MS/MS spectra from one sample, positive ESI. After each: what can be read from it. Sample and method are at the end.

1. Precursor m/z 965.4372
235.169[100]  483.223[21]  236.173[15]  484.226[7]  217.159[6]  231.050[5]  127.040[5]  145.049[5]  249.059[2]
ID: Ion C48H69O20+, likely [2M+H]+ of C24H34O10; structure open. This ion alone may not settle the call. Confidence 0.80. tR 270 s.
Annotated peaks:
- 127.040 C6H7O3+
- 145.049 C6H9O4+
- 217.159 C15H21O+
- 231.050 C9H11O7+
- 235.169 C15H23O2+
- 483.223 C24H35O10+

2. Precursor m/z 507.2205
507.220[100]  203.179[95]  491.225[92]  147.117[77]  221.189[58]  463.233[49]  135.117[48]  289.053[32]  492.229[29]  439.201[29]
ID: Ion formula probably C24H36NaO10+. This ion alone may not settle the call. Confidence 0.71. tR 275 s.
Annotated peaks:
- 135.117 C10H15+
- 147.117 C11H15+
- 203.179 C15H23+
- 289.053 C9H14NaO9+
- 507.220 C24H36NaO10+ precursor

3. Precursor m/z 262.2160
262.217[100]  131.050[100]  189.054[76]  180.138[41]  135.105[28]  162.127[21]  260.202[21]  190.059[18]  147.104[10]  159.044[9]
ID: Ion formula probably C17H28NO+. Confidence 0.53. tR 277 s.
Annotated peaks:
- 131.050 C9H7O+ loss of C8H21N
- 135.105 C9H13N+•
- 147.104 C10H13N+•
- 162.127 C11H16N+ loss of C6H12O
- 180.138 C11H18NO+ loss of C6H10
- 262.217 C17H28NO+ precursor

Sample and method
Source given for the study: food metagenome
MS platform: maXis
Sample: method: dilution 5x; material: polluted orange outer skin, washed (unexposed to air); extract: ethanol
Dataset: GFOP - Food - Plate16 fruit/veg
MassIVE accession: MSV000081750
